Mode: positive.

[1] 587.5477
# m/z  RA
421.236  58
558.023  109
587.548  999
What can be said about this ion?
Composition C36H72N2NaO2+; not identified further. Another ion of the same compound would help confirm this. Elutes at 639 s.

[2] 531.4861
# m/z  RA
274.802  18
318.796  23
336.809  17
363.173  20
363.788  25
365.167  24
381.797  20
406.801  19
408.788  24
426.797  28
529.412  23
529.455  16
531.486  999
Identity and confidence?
Composition C32H64N2NaO2+; not identified further. Another ion of the same compound would help confirm this. Elutes at 643 s.

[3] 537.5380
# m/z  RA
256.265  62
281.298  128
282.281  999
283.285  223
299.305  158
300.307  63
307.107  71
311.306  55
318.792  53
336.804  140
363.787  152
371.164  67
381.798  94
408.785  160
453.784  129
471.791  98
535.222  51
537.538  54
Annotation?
Tentatively N-[2-(hexadecanoylamino)ethyl]hexadecanamide, CCCCCCCCCCCCCCCC(=O)NCCNC(=O)CCCCCCCCCCCCCCC or a related isomer (C34H68N2O2, [M+H]+). Class: Fatty Acyls. Elutes at 667 s.
Possible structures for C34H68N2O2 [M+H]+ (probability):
- N-[2-(hexadecanoylamino)ethyl]hexadecanamide, CCCCCCCCCCCCCCCC(=O)NCCNC(=O)CCCCCCCCCCCCCCC, p=64%
- other, p=36%
Peak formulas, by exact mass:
- 537.538 = C34H69N2O2+ (precursor)
- 311.306 = C19H39N2O+
- 282.281 = C18H36NO+
- 281.298 = C18H37N2+
- 256.265 = C16H34NO+

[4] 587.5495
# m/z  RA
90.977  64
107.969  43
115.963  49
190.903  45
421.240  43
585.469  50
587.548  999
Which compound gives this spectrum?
Reads as inorganic or metal-containing ion. A better scan would help confirm this. Elutes at 685 s.

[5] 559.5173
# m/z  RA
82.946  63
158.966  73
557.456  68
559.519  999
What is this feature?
Reads as inorganic or metal-containing ion. A better scan would help confirm this. Elutes at 687 s.

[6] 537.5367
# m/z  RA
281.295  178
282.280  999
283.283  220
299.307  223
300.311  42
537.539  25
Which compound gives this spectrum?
Tentatively N-[2-(hexadecanoylamino)ethyl]hexadecanamide, CCCCCCCCCCCCCCCC(=O)NCCNC(=O)CCCCCCCCCCCCCCC or a related isomer (C34H68N2O2, [M+H]+). Elutes at 691 s.
Possible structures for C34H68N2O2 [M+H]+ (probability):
- N-[2-(hexadecanoylamino)ethyl]hexadecanamide, CCCCCCCCCCCCCCCC(=O)NCCNC(=O)CCCCCCCCCCCCCCC, p=68%
- other, p=32%
Peak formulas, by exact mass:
- 537.539 = C34H69N2O2+ (precursor)
- 299.307 = C18H39N2O+
- 282.280 = C18H36NO+
- 281.295 = C18H37N2+

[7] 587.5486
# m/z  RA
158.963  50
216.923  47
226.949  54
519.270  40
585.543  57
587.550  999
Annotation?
Reads as inorganic or metal-containing ion. A better scan would help confirm this. Elutes at 718 s.

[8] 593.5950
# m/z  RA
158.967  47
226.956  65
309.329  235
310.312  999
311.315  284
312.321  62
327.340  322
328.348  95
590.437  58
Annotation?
Likely CCCCCCCCCCCCCCCCCC(=O)NCCNC(=O)CCCCCCCCCCCCCCCCC or a close isomer (C38H76N2O2, [M+H]+). Class: Fatty Acyls. Elutes at 719 s.
Possible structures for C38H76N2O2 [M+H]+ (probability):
- CCCCCCCCCCCCCCCCCC(=O)NCCNC(=O)CCCCCCCCCCCCCCCCC, p=75%
- other, p=25%
Peak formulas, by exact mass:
- 327.340 = C20H43N2O+
- 310.312 = C20H40NO+
- 309.329 = C20H41N2+

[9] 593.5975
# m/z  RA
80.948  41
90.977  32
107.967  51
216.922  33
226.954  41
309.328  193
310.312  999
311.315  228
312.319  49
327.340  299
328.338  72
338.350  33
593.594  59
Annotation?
Tentative composition C38H77N2O2+. This spectrum alone may not be enough to confirm it. Elutes at 721 s.
Possible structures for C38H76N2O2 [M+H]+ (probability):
- CCCCCCCCCCCCCCCCCC(=O)NCCNC(=O)CCCCCCCCCCCCCCCCC, p=41%
- other, p=59%
Peak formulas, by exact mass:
- 327.340 = C20H43N2O+
- 310.312 = C20H40NO+
- 309.328 = C20H41N2+

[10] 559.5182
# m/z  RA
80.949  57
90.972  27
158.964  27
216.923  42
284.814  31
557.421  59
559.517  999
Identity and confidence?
Reads as inorganic or metal-containing ion. Elutes at 722 s.

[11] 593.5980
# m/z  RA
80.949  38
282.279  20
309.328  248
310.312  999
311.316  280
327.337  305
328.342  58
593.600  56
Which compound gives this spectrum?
Likely CCCCCCCCCCCCCCCCCC(=O)NCCNC(=O)CCCCCCCCCCCCCCCCC or a close isomer (C38H76N2O2, [M+H]+). Class: Fatty Acyls. Elutes at 725 s.
Possible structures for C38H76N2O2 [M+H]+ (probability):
- CCCCCCCCCCCCCCCCCC(=O)NCCNC(=O)CCCCCCCCCCCCCCCCC, p=75%
- other, p=25%
Peak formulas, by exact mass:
- 593.600 = C38H77N2O2+ (precursor)
- 327.337 = C20H43N2O+
- 310.312 = C20H40NO+
- 309.328 = C20H41N2+

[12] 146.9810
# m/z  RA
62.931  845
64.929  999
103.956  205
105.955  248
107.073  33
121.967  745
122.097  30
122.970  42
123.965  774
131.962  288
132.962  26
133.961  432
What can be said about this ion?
Reads as inorganic or metal-containing ion. Elutes at 728 s.

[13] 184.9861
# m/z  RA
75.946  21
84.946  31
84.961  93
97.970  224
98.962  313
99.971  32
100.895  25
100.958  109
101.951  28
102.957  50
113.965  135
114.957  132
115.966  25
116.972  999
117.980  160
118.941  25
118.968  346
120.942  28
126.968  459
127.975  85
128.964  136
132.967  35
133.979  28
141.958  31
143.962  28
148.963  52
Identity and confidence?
Reads as inorganic or metal-containing ion. Elutes at 735 s.

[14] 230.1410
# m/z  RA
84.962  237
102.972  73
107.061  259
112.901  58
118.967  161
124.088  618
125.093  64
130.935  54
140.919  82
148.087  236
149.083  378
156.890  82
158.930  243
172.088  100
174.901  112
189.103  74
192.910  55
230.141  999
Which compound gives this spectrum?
Tentative composition C12H16N5+. A better scan would help confirm this. Elutes at 737 s.
Peak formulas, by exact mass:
- 230.141 = C12H16N5+ (precursor)
- 189.103 = C9H11N5+•
- 172.088 = C10H10N3+ (C2H6N2 lost)
- 149.083 = C7H9N4+ (C5H7N lost)
- 148.087 = C8H10N3+ (C4H6N2 lost)
- 124.088 = C6H10N3+ (C6H6N2 lost)
- 107.061 = C6H7N2+ (C6H9N3 lost)

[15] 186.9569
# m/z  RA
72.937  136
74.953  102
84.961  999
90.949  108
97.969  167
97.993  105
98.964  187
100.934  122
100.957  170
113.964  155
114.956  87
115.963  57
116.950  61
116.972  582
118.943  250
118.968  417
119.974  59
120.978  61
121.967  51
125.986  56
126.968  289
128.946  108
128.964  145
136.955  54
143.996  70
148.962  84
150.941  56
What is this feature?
Reads as inorganic or metal-containing ion. Elutes at 744 s.

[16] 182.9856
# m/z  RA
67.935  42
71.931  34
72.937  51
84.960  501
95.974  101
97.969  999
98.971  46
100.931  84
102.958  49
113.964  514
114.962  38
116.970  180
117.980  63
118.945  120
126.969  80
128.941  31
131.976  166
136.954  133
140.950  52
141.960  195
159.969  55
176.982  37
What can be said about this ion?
Reads as inorganic or metal-containing ion. Elutes at 747 s.

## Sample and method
Species: Acinonyx jubatus
MS platform: maXis
Sample: method: C18 UHPLC, maXis Q-TOF, positive mode; extract: 50% methanol; treatment: diet transition phase 2; material: feces
Data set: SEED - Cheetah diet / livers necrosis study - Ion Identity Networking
